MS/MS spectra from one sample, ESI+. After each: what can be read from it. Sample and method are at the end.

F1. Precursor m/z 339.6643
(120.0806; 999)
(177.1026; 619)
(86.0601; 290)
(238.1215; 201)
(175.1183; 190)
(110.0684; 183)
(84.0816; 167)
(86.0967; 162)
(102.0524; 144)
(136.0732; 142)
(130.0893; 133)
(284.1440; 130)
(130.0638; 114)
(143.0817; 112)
Small ions: 120.0806 C8H10N+, 86.0967 C5H12N+, 86.0601 C4H8NO+, 84.0816 C5H10N+. Possible markers: 120.0806 (phenylalanine immonium), 86.0967 (leucine or isoleucine immonium), 84.0816 (lysine or pipecolate immonium). Observed at 1.0 min.

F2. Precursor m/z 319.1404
(122.0596; 999) (C7H8NO+)
(319.1390; 732) (C15H19N4O4+ (precursor))
(277.1303; 579)
(231.1253; 329)
(164.0706; 237) (C9H10NO2+)
(156.0770; 188) (C6H10N3O2+)
(273.1362; 144)
(110.0702; 130) (C5H8N3+)
(172.0868; 102) (C10H10N3+)
(259.1223; 92)
(86.0943; 83)
(232.1260; 82)
(123.0622; 78)
(278.1350; 63)
C15H19N4O4+; most likely C15H18N4O4 as [M+H]+. No structure assigned. Class: Carboxylic acids and derivatives. (p = 0.89). Observed at 1.2 min.
Candidates for C15H18N4O4 [M+H]+, with the chance of each: 0.17 CC(=O)c1cccn1CCC(=O)NC(Cc1cnc[nH]1)C(=O)O (in silico); 0.83 something else

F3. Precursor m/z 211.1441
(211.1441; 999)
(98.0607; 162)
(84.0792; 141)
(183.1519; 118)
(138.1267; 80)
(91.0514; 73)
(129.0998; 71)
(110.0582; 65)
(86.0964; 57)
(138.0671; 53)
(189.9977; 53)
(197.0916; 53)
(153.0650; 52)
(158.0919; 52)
Ion formula C11H19N2O2+; adduct and structure open. A better scan would help confirm this. Observed at 1.0 min.

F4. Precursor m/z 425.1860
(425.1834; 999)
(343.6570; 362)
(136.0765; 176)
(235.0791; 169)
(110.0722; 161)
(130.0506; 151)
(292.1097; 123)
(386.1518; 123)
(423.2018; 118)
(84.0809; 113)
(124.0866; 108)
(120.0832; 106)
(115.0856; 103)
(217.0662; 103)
Small ions: 136.0765 C8H10NO+, 115.0856 C5H11N2O+, 84.0809 C5H10N+. Possible markers: 136.0765 (tyrosine immonium), 84.0809 (lysine or pipecolate immonium). Observed at 1.3 min.

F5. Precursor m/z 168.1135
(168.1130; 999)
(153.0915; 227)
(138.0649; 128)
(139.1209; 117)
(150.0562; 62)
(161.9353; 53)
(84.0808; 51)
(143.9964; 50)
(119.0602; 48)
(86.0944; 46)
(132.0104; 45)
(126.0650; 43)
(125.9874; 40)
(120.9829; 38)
Ion formula C8H14N3O+; adduct and structure open. A better scan would help confirm this. Observed at 1.2 min.

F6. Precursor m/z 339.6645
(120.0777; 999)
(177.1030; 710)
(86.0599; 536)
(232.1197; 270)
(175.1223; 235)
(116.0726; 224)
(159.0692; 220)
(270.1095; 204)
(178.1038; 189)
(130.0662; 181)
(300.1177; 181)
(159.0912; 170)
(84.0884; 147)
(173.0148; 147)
Small ions: 86.0599 C4H8NO+. Observed at 1.0 min.

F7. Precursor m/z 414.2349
(244.1306; 999)
(245.1326; 131)
(147.0761; 127) (C5H11N2O3+)
(86.0957; 83) (C5H12N+)
(130.0506; 70) (C5H8NO3+)
(143.1143; 68)
(414.2323; 43) (C18H32N5O6+ (precursor))
Ion formula probably C18H32N5O6+. (p = 0.60). Observed at 1.1 min.

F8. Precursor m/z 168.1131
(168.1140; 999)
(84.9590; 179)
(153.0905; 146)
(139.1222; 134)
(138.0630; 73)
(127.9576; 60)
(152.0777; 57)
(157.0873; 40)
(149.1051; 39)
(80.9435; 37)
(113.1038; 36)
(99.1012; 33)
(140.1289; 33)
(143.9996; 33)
Ion formula C8H14N3O+; adduct and structure open. A better scan would help confirm this. Observed at 1.2 min.

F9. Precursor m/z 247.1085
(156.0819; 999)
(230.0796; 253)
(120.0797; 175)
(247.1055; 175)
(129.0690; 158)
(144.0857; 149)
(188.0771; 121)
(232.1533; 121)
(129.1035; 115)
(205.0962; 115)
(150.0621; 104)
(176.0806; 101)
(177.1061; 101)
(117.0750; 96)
C13H15N2O3+; most likely C13H14N2O3 as [M+H]+. No structure assigned. Observed at 1.3 min.

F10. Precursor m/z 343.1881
(343.1876; 999) (C17H23N6O2+ (precursor))
(155.0802; 157) (C7H11N2O2+)
(284.1393; 115) (C16H18N3O2+)
(130.0650; 82) (C9H8N+)
(170.0603; 50) (C11H8NO+)
(86.0971; 35) (C5H12N+)
(326.1611; 35) (C17H20N5O2+)
(112.0823; 28)
(153.0655; 27) (C7H9N2O2+)
(256.1404; 26)
(204.1054; 24)
(116.0706; 22) (C5H10NO2+)
(110.0702; 22) (C5H8N3+)
(301.0468; 21)
[M+H]+ of C17H22N6O2; a weak lead is NC(N)=NCCCC1NC(=O)C(Cc2c[nH]c3ccccc23)NC1=O or something close to it. Class: Indoles and derivatives. A better scan would help confirm this. (p = 0.56). Observed at 1.0 min.
Candidates for C17H22N6O2 [M+H]+, with the chance of each: 0.56 NC(N)=NCCCC1NC(=O)C(Cc2c[nH]c3ccccc23)NC1=O; 0.44 something else

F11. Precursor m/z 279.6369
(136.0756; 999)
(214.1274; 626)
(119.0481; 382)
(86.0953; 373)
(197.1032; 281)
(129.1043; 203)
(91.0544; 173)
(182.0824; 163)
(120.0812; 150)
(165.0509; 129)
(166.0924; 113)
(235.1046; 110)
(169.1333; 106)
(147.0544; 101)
Not annotated. Observed at 1.0 min.

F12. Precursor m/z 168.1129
(168.1124; 999) (C8H14N3O+ (precursor))
(153.0895; 156) (C7H11N3O+•)
(139.1207; 86)
(98.0971; 65) (C6H12N+)
(138.0649; 55) (C6H8N3O+)
(98.0599; 39) (C5H8NO+)
(84.9583; 37)
(125.1072; 37) (C7H13N2+)
(108.0434; 33) (C6H6NO+)
(141.1012; 33) (C7H13N2O+)
(102.9686; 31)
(112.0362; 31)
(121.0837; 29)
(84.9337; 28)
C8H14N3O+; most likely C8H13N3O as [M+H]+. No structure assigned. (p = 0.81). Observed at 1.2 min.
Candidates for C8H13N3O [M+H]+, with the chance of each: 0.12 Pirimicarb-desamido, Cc1nc(N(C)C)nc(O)c1C; 0.03 2-ethyl-6-methoxypyridine-3,4-diamine, CCc1nc(OC)cc(N)c1N; 0.85 something else

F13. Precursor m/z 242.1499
(225.1232; 999) (C11H17N2O3+)
(86.0957; 387) (C5H12N+)
(84.0426; 258)
(197.1293; 221) (C10H17N2O2+)
(209.1183; 197)
(205.0768; 126)
(240.0168; 105)
(84.0808; 102) (C5H10N+)
(103.0498; 102) (C3H7N2O2+)
(152.0800; 102)
(207.1154; 99)
(121.0670; 95)
(158.0241; 95)
(129.1038; 92)
C11H20N3O3+; most likely C11H19N3O3 as [M+H]+. No structure assigned. (p = 0.72). Observed at 1.1 min.

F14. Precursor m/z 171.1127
(171.1137; 999) (C8H15N2O2+ (precursor))
(86.0970; 276) (C5H12N+)
(114.0920; 121) (C6H12NO+)
(126.0896; 105)
(97.0641; 66) (C6H9O+)
(115.0541; 64)
(87.0553; 61) (C3H7N2O+)
(143.1201; 41)
(142.1038; 37)
(98.0949; 29)
(115.1153; 23)
(137.0913; 23)
(98.0660; 22)
(118.0069; 22)
C8H15N2O2+; most likely C8H14N2O2 as [M+H]+. No structure assigned. A better scan would help confirm this. (p = 0.93). Observed at 1.0 min.
Candidates for C8H14N2O2 [M+H]+, with the chance of each: 0.21 CCC(C)C1NC(=O)CNC1=O; 0.16 3-(2-methylpropyl)piperazine-2,5-dione, CC(C)CC1NC(=O)CNC1=O; 0.07 3,3-diethylpiperazine-2,5-dione, CCC1(CC)NC(=O)CNC1=O; 0.04 3-butylpiperazine-2,5-dione, CCCCC1NC(=O)CNC1=O; 0.52 something else

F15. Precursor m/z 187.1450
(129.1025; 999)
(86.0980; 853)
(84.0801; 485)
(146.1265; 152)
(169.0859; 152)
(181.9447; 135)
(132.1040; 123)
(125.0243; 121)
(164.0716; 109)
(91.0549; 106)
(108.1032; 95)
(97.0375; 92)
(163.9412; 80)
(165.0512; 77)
Ion formula probably C9H19N2O2+. A better scan would help confirm this. Observed at 1.3 min.

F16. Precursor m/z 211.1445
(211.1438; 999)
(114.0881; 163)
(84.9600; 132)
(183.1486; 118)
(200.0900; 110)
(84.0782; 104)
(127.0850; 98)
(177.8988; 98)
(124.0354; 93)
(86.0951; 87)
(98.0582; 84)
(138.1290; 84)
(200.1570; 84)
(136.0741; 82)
Ion formula probably C11H19N2O2+. Observed at 1.0 min.

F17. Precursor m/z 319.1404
(122.0597; 999) (C7H8NO+)
(277.1286; 692) (C13H17N4O3+)
(319.1396; 682) (C15H19N4O4+ (precursor))
(231.1243; 552) (C12H15N4O+)
(110.0721; 393)
(164.0701; 327) (C9H10NO2+)
(273.1350; 202) (C14H17N4O2+)
(156.0780; 190)
(259.1171; 120) (C13H15N4O2+)
(120.0820; 115)
(214.0987; 102)
(215.1307; 96)
(123.0636; 88)
(160.0893; 78)
C15H19N4O4+; most likely C15H18N4O4 as [M+H]+. No structure assigned. (p = 0.89). Observed at 1.3 min.
Candidates for C15H18N4O4 [M+H]+, with the chance of each: 0.17 CC(=O)c1cccn1CCC(=O)NC(Cc1cnc[nH]1)C(=O)O (in silico); 0.83 something else

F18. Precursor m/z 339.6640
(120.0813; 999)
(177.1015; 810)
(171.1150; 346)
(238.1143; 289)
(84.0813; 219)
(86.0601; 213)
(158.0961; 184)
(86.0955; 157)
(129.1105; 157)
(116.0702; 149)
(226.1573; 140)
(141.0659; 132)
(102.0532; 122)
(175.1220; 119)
Small ions: 120.0813 C8H10N+, 116.0702 C5H10NO2+, 86.0955 C5H12N+, 86.0601 C4H8NO+, 84.0813 C5H10N+. Possible markers: 120.0813 (phenylalanine immonium), 86.0955 (leucine or isoleucine immonium), 84.0813 (lysine or pipecolate immonium). Observed at 1.0 min.

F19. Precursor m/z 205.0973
(188.0711; 999) (C11H10NO2+)
(146.0593; 433) (C9H8NO+)
(205.0973; 196) (C11H13N2O2+ (precursor))
(118.0616; 193)
(142.0651; 156) (C10H8N+)
(132.0792; 128) (C9H10N+)
(192.0559; 121)
(156.0875; 119)
(119.0675; 116)
(147.0676; 100) (C9H9NO+•)
(143.0688; 98)
(145.0849; 88)
(128.0496; 86) (C9H6N+)
(116.0751; 79)
C11H13N2O2+; most likely C11H12N2O2 as [M+H]+. No structure assigned. (p = 0.90). Observed at 1.0 min.
Candidates for C11H12N2O2 [M+H]+, with the chance of each: 0.30 Tryptophan, NC(Cc1c[nH]c2ccccc12)C(=O)O; 0.70 something else

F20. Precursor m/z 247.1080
(205.0952; 999) (C11H13N2O2+)
(156.0807; 659) (C11H10N+)
(120.0776; 465)
(174.0921; 407) (C11H12NO+)
(247.1073; 331) (C13H15N2O3+ (precursor))
(230.0800; 226) (C13H12NO3+)
(188.0718; 203)
(157.0828; 200)
(129.1006; 189)
(229.0932; 180)
(168.0799; 154) (C12H10N+)
(84.0816; 151) (C5H10N+)
(86.0937; 134)
(216.1486; 125)
C13H15N2O3+; most likely C13H14N2O3 as [M+H]+. No structure assigned. (p = 0.84). Observed at 1.3 min.
Candidates for C13H14N2O3 [M+H]+, with the chance of each: 0.06 O=C(O)C1Cc2c([nH]c3ccccc23)C(CO)N1; 0.04 3-(3-acetylindol-3-yl)-2-aminopropanoic acid, CC(=O)C1(CC(N)C(=O)O)C=Nc2ccccc21; 0.90 something else

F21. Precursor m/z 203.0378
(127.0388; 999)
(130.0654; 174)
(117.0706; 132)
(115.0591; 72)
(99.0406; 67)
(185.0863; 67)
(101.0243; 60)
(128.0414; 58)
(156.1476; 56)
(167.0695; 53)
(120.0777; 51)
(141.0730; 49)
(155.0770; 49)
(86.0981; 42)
No annotation. Observed at 1.2 min.

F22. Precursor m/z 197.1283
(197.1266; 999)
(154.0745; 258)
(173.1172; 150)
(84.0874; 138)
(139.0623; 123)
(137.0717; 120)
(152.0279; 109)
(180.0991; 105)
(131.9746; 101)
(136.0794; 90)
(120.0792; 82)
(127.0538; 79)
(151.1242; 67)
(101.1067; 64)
C10H17N2O2+; most likely C10H16N2O2 as [M+H]+. No structure assigned. Observed at 1.1 min.

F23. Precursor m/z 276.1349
(120.0804; 999) (C8H10N+)
(259.1078; 798) (C14H15N2O3+)
(231.1138; 405) (C13H15N2O2+)
(84.0429; 189)
(252.1491; 178)
(121.0840; 140)
(86.0948; 97)
(161.1431; 97)
(217.1048; 87)
(260.8037; 87)
(136.0816; 82)
(260.1135; 82)
(159.0946; 74)
(246.1490; 74)
C14H18N3O3+; most likely C14H17N3O3 as [M+H]+. No structure assigned. (p = 0.83). Observed at 1.2 min.

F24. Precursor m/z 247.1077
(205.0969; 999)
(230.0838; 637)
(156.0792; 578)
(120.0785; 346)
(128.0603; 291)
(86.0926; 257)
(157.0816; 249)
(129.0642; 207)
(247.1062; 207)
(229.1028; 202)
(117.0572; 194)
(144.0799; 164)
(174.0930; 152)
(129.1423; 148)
C13H15N2O3+; most likely C13H14N2O3 as [M+H]+. No structure assigned. Observed at 1.3 min.

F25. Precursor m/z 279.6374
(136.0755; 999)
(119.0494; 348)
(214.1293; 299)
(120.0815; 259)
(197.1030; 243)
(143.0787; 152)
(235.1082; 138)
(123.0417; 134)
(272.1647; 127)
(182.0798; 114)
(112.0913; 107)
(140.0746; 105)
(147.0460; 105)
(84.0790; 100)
Unassigned. Observed at 1.0 min.

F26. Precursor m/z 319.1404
(277.1279; 999) (C13H17N4O3+)
(122.0604; 946) (C7H8NO+)
(319.1417; 751) (C15H19N4O4+ (precursor))
(231.1242; 494) (C12H15N4O+)
(164.0710; 290) (C9H10NO2+)
(278.1345; 240)
(156.0756; 212) (C6H10N3O2+)
(273.1320; 207) (C14H17N4O2+)
(110.0707; 176) (C5H8N3+)
(259.1108; 109)
(215.1331; 98)
(216.1165; 97)
(262.0994; 93)
(172.0828; 90)
C15H19N4O4+; most likely C15H18N4O4 as [M+H]+. No structure assigned. Class: Carboxylic acids and derivatives. (p = 0.87). Observed at 1.2 min.
Candidates for C15H18N4O4 [M+H]+, with the chance of each: 0.17 CC(=O)c1cccn1CCC(=O)NC(Cc1cnc[nH]1)C(=O)O (in silico); 0.83 something else

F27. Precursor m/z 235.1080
(120.0816; 999) (C8H10N+)
(235.1084; 518) (C12H15N2O3+ (precursor))
(207.1111; 295) (C11H15N2O2+)
(162.0879; 109)
(91.0535; 98) (C7H7+)
(115.0550; 77) (C9H7+)
(129.0560; 64)
(177.1463; 64)
(166.1142; 63)
(84.0796; 59) (C5H10N+)
(181.1043; 55)
(85.0289; 54) (C4H5O2+)
(183.0354; 54)
(193.0927; 50)
C12H15N2O3+; most likely C12H14N2O3 as [M+H]+. No structure assigned. (p = 0.89). Observed at 1.0 min.
Candidates, with the chance of each: 0.12 CYCLO(-PHE-SER), O=C1NC(Cc2ccccc2)C(=O)NC1CO as [M+H]+; 0.05 Ser-phe, NC(CO)C(=O)NC(Cc1ccccc1)C(=O)O as [M+H-H2O]+; 0.83 something else

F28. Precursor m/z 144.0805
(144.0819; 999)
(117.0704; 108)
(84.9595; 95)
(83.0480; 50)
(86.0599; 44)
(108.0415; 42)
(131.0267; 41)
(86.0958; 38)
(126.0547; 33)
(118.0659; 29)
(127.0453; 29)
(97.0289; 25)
Ion formula probably C10H10N+. Observed at 1.0 min.

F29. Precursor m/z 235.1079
(120.0799; 999) (C8H10N+)
(235.1059; 583) (C12H15N2O3+ (precursor))
(207.1140; 322) (C11H15N2O2+)
(103.0548; 112) (C8H7+)
(145.0521; 107) (C9H7NO+•)
(162.0905; 99) (C10H12NO+)
(130.0869; 83) (C6H12NO2+)
(163.0595; 75)
(216.0988; 72)
(144.0573; 66)
(92.0579; 64)
(148.0962; 64)
(169.1123; 64)
(152.0830; 61)
C12H15N2O3+; most likely C12H14N2O3 as [M+H]+. No structure assigned. (p = 0.89). Observed at 1.0 min.

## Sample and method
Source given for the study: Homo sapiens
MS platform: maXis
Setting: anaerobic
Method: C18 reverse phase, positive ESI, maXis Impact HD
Medium: reinforced clostridial medium
Material: culture supernatant
Extract: SPE, 100% methanol elution
Strain: Peptostreptococcus sp. CC14N
Project: HMP cultures full set
Accession: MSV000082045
